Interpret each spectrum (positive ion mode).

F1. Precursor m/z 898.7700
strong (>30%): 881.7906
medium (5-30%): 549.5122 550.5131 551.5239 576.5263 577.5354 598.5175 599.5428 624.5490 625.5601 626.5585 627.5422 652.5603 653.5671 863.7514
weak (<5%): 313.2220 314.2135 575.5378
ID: Ion formula probably C57H102NO6+. What was isolated is the M+2 isotope of that ion. It comes off at 65.8 min.

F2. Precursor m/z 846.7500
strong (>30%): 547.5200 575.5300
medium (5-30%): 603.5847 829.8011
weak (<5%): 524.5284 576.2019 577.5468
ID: Ion formula probably C53H100NO6+. A better scan would help confirm this. It comes off at 65.8 min.

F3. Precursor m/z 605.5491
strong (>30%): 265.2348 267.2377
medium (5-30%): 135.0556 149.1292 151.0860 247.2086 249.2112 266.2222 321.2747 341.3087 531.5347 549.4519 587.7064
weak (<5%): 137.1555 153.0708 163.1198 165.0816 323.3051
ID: Ion formula probably C39H73O4+. A better scan would help confirm this. It comes off at 65.4 min.

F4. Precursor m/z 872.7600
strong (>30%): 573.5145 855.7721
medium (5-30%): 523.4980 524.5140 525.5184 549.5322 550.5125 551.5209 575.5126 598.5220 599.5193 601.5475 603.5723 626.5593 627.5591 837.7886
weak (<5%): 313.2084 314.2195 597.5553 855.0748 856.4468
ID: Ion formula probably C55H100NO6+. What was isolated is the M+2 isotope of that ion. It comes off at 65.9 min.

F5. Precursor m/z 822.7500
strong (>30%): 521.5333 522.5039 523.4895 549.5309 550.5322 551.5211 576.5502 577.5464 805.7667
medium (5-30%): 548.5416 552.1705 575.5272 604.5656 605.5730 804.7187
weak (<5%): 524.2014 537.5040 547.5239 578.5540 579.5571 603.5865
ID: Ion formula probably C51H100NO6+. A better scan would help confirm this. It comes off at 65.9 min.

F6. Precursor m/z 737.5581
strong (>30%): 183.9786 263.2320 [C13H31N2O3+] 475.3911 591.6310 601.5273 [C38H69N2O3+ loss of C4H9O3P] 613.6364 719.6156
medium (5-30%): 184.9793 186.1115 [C9H16NO3+] 211.1008 247.0985 301.1892 339.3603 [C23H47O+] 379.3673 [C24H47N2O+] 425.4361 [C28H57O2+] 445.9879 455.3361 457.3375 [C21H50N2O6P+] 465.4614 476.1892 494.5923 519.2641 527.4920 578.6282 611.4684 639.6525 641.5836 663.4449 677.5282 [C41H74O5P+ loss of CH4N2O] 681.7388 695.5367 [C41H76O6P+ loss of CH2N2] 702.6219 707.1707 709.4688 720.5573 [C42H77N2O5P+•] 729.2098
ID: Probably SM 37:5;O2, C42H77N2O6P, as [M+H]+. A better scan would help confirm this. It comes off at 65.0 min.

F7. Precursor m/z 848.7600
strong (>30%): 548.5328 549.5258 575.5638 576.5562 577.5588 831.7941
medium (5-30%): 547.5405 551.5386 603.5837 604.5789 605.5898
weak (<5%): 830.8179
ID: Ion formula probably C53H100NO6+. What was isolated is the M+2 isotope of that ion. It comes off at 65.9 min.

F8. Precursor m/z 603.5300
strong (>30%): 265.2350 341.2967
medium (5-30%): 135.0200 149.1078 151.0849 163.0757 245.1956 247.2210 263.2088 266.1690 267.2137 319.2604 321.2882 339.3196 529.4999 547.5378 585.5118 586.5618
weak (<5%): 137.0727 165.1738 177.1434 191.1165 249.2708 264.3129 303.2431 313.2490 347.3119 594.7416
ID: Ion formula probably C39H71O4+. A better scan would help confirm this. Some main peaks are unassigned, so the spectrum may be mixed. It comes off at 65.1 min.

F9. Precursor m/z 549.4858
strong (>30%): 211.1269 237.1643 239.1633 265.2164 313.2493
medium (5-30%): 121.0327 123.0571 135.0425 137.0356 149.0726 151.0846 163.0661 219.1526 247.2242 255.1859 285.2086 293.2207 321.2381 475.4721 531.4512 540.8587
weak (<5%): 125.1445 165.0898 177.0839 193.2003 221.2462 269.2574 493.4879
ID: Ion formula C35H65O4+; adduct and structure open. A better scan would help confirm this. It comes off at 66.0 min.

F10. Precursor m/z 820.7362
strong (>30%): 521.4907 [C34H65O3+] 549.5180 575.5095
medium (5-30%): 547.5096 [C36H67O3+] 603.5556 [C36H75O6+] 803.7318 [C51H97NO5+•]
ID: Ion formula probably C51H98NO6+. It comes off at 65.7 min.

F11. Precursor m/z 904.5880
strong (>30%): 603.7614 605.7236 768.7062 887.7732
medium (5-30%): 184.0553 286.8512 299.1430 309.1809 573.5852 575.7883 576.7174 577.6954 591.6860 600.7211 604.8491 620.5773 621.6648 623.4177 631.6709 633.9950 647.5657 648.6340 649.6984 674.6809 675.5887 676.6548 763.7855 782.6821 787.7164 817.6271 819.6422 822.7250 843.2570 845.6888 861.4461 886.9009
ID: Ion formula probably C47H87NO13P+. Some main peaks are unassigned, so the spectrum may be mixed. It comes off at 65.8 min.

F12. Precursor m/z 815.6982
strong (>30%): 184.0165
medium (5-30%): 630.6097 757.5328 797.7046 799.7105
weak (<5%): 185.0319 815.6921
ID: Ion formula probably C47H96N2O6P+. A better scan would help confirm this. It comes off at 65.5 min.

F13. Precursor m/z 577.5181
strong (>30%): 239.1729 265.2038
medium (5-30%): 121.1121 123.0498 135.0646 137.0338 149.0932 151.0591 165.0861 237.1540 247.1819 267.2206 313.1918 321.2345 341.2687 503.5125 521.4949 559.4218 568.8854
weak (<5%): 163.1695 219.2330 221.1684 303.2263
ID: Ion formula probably C37H69O4+. A better scan would help confirm this. Some main peaks are unassigned, so the spectrum may be mixed. It comes off at 65.4 min.

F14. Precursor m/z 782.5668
strong (>30%): 723.5157 [C41H74NO7P+•]
medium (5-30%): 184.0148 [C7H7NO3P+] 509.4865 523.4958 537.4941 599.5325
weak (<5%): 408.4954 536.4875 641.5567 724.4988 765.6260
ID: Ion formula probably C44H81NO8P+. It comes off at 65.1 min.

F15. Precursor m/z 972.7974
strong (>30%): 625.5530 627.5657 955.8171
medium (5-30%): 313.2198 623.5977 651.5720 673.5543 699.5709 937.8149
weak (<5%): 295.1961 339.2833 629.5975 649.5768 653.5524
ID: Ion formula probably C63H106NO6+. A better scan would help confirm this. It comes off at 65.7 min.

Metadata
Organism or sample type: Homo sapiens
Instrument: LTQ Orbitrap Velos
Preparation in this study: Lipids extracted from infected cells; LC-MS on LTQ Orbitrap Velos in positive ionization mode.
Time: 36 h post-infection
Treatment: icSARS-CoV infection
Material: cells
Dose: MOI 5
Strain: 2B4
Method: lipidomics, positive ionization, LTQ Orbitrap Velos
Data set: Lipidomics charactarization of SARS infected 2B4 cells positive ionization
